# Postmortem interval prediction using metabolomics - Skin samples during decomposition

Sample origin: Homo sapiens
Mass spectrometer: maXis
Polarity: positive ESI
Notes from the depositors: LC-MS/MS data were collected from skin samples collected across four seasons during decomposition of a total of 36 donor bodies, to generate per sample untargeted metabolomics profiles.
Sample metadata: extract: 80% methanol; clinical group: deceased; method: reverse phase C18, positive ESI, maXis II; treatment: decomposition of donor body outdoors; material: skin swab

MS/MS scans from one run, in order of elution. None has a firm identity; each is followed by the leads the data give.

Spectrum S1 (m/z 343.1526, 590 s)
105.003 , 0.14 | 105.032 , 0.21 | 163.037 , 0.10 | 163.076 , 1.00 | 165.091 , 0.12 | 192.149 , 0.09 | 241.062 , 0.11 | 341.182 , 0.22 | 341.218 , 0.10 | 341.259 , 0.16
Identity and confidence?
Likely Di(propylene glycol) dibenzoate, CC(COCC(C)OC(=O)c1ccccc1)OC(=O)c1ccccc1 (C20H22O5, [M+H]+).
Assigned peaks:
- 163.076 C10H11O2+ (loss of C10H12O3)
- 165.091 C10H13O2+ (loss of C10H10O3)
Possible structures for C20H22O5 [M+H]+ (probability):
- 0.72 Di(propylene glycol) dibenzoate, CC(COCC(C)OC(=O)c1ccccc1)OC(=O)c1ccccc1
- 0.28 something else

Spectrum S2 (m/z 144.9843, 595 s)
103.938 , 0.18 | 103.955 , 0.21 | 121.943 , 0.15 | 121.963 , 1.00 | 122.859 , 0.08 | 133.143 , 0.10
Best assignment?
Tentative composition C5H2N2NaS+. A better scan would help confirm this. Some main peaks are unassigned, so the spectrum may be mixed.

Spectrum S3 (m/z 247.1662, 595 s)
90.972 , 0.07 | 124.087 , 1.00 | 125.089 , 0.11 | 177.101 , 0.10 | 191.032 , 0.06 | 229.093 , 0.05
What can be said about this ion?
Tentative composition C12H19N6+. A better scan would help confirm this.
Assigned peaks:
- 124.087 C6H10N3+ (loss of C6H9N3)

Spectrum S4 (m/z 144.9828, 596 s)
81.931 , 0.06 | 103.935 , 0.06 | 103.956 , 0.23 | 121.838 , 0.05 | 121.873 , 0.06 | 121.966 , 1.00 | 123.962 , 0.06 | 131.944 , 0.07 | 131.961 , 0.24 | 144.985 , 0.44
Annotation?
Likely inorganic or metal-containing ion.

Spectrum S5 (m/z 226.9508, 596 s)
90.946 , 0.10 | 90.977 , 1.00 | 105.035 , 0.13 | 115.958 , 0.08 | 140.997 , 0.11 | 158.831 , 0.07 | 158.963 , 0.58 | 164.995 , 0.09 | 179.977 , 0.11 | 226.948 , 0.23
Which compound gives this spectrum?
Likely salt cluster ion: C3HO4F3Na3+. A better scan would help confirm this.

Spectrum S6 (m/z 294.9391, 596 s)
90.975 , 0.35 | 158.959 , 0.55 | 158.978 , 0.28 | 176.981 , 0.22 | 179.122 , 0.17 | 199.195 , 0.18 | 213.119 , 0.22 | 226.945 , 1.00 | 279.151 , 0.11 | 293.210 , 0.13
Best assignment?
Likely salt cluster ion: C4H4O8Na5+. A better scan would help confirm this.

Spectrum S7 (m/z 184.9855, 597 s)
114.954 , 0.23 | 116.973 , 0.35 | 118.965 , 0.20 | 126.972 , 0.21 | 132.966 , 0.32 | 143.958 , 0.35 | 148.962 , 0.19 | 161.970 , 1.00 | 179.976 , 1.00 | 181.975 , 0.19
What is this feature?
Likely inorganic or metal-containing ion.

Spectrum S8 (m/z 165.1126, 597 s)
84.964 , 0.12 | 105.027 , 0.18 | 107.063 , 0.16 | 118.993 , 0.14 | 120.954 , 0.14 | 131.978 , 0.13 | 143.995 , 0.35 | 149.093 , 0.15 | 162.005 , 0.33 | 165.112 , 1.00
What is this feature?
Tentative composition C8H13N4+. A better scan would help confirm this. Some main peaks are unassigned, so the spectrum may be mixed.

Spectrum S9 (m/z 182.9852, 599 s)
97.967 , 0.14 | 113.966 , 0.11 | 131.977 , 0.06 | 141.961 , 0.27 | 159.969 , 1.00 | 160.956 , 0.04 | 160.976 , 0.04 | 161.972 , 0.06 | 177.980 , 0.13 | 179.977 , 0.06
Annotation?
Likely inorganic or metal-containing ion.

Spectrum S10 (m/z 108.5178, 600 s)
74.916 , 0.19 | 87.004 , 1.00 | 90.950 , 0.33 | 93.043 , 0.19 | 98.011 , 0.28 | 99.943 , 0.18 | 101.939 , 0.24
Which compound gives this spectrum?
Likely inorganic or metal-containing ion. A better scan would help confirm this.
